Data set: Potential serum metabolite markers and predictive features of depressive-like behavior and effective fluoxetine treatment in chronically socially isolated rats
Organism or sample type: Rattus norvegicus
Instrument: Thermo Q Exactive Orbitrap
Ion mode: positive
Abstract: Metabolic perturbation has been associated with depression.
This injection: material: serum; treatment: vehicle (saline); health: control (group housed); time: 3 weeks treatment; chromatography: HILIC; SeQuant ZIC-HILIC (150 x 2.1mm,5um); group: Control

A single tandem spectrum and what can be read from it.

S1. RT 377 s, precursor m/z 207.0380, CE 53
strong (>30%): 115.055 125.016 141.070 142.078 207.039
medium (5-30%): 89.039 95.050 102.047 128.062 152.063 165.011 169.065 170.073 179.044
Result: Reads as calcium adduct ion (CaC9H13NS+). (p = 0.61)
